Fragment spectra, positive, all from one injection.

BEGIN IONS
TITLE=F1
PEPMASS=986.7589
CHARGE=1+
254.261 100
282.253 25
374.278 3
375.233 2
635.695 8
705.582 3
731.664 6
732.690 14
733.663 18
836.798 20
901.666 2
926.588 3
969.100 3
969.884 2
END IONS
A weak lead: PA 56:8, C59H101O8P, [M+NH4]+. Retention time: 23.0 min.
Peak assignments: 732.690 C47H90NO4+ | 733.663 C47H90O3P+ | 836.798 C57H104O3+•

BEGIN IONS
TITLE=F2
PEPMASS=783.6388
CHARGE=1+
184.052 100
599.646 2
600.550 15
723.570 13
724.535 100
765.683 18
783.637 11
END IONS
Likely the lipid SM 40:3;O2 (C45H87N2O6P, [M+H]+). This scan alone may not settle the call. Retention time: 20.6 min.
Peak assignments: 723.570 C43H80O6P+ loss of C2H8N2 | 783.637 C45H88N2O6P+ (precursor)

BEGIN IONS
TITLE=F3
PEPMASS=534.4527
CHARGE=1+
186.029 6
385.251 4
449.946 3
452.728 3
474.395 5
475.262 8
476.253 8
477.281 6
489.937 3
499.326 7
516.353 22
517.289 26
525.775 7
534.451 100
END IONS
Ion formula probably C33H60NO4+. This scan alone may not settle the call. Retention time: 25.3 min.

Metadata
Source: Homo sapiens
Instrument: LTQ Velos ETD
Preparation in this study: Modified Folch (MPLEx) extraction of 200 µL CSF; lipids reconstituted in methanol, CSH C18 UPLC, Velos-ETD Orbitrap, positive mode, HCD and CID fragmentation.
This injection: material: cerebrospinal fluid; method: lipidomics LC-MS/MS positive mode; clinical group: reference population (no known metabolic disease)
Project: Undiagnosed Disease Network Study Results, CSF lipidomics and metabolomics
